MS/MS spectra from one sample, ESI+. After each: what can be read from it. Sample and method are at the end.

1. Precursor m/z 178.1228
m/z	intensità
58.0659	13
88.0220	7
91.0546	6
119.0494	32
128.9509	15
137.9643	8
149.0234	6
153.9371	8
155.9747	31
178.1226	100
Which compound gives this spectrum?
Ion C11H16NO+, likely [M]+ of C11H16NO; structure open. Eluted at 407 s.

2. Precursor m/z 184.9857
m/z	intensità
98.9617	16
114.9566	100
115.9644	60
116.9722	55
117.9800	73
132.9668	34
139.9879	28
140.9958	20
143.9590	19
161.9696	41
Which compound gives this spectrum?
Likely inorganic or metal-containing ion. Eluted at 408 s.

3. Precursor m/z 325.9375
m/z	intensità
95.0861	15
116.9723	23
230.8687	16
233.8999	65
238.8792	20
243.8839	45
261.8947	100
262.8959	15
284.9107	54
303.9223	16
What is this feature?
Likely inorganic or metal-containing ion. Eluted at 415 s.

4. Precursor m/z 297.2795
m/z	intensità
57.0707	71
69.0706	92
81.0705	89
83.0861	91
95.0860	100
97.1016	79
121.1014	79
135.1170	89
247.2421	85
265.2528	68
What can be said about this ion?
A weak lead: FA 18:1 methyl ester, C19H36O2, [M+H]+. Eluted at 412 s.
Annotated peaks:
- m/z 265.2528 C18H33O+ (loss of CH4O)
- m/z 247.2421 C18H31+ (loss of CH6O2)
- m/z 135.1170 C10H15+ (loss of C9H22O2)
- m/z 121.1014 C9H13+ (loss of C10H24O2)
- m/z 97.1016 C7H13+
- m/z 95.0860 C7H11+
- m/z 83.0861 C6H11+
- m/z 81.0705 C6H9+
- m/z 69.0706 C5H9+
- m/z 57.0707 C4H9+

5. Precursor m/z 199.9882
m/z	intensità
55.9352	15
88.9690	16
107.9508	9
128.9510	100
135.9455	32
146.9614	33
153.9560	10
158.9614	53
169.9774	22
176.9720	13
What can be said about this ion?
Likely inorganic or metal-containing ion. Eluted at 409 s.

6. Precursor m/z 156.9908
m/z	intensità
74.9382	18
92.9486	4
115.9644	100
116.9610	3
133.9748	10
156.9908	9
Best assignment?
Likely inorganic or metal-containing ion. Eluted at 411 s.

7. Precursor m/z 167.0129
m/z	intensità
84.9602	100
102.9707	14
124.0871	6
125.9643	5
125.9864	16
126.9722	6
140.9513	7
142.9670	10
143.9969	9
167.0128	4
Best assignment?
Likely inorganic or metal-containing ion. Eluted at 410 s.

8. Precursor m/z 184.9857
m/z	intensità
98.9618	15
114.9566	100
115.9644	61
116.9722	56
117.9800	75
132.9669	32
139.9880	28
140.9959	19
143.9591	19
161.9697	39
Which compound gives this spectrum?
Likely inorganic or metal-containing ion. Eluted at 413 s.

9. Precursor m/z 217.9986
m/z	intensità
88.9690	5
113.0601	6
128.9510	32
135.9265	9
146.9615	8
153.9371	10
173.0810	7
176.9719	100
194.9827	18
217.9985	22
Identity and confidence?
Likely inorganic or metal-containing ion. Eluted at 410 s.

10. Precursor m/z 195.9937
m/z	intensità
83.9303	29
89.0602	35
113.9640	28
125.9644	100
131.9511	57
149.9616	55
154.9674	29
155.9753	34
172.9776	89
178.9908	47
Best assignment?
Likely inorganic or metal-containing ion. Eluted at 412 s.

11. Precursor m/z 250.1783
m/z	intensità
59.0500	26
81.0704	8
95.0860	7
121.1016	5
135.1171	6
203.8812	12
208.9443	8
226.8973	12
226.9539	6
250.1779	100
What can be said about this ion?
Ion C13H25NNaO2+, likely [M+Na]+ of C13H25NO2; structure open. This ion alone may not settle the call. Eluted at 410 s.
Annotated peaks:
- m/z 250.1779 precursor
- m/z 135.1171 C10H15+ (loss of C3H10NNaO2)
- m/z 121.1016 C9H13+ (loss of C4H12NNaO2)
- m/z 95.0860 C7H11+ (loss of C6H14NNaO2)
- m/z 81.0704 C6H9+ (loss of C7H16NNaO2)
- m/z 59.0500 C3H7O+ (loss of C10H18NNaO)

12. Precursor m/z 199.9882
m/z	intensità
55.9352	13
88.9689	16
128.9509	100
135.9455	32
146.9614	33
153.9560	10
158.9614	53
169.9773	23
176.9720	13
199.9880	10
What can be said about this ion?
Likely inorganic or metal-containing ion. Eluted at 414 s.

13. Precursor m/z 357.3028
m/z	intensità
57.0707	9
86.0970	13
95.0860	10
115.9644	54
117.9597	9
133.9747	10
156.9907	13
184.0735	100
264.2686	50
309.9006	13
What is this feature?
Low-mass fragments fit 95.0860 C7H11+, 86.0970 C5H12N+, 57.0707 C4H9+. Formula: undetermined. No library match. Eluted at 413 s.

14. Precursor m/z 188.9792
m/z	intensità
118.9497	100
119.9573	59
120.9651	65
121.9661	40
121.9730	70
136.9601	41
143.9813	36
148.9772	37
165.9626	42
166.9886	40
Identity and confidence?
Likely inorganic or metal-containing ion. Eluted at 414 s.

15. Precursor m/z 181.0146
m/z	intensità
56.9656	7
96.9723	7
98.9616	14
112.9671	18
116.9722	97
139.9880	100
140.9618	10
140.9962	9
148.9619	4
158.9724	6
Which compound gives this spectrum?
Likely inorganic or metal-containing ion. Eluted at 411 s.

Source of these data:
Instrument: Q Exactive
Method: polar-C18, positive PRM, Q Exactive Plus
Run type: blank
Project: Massive UTEP BB Pos PRM 04192019
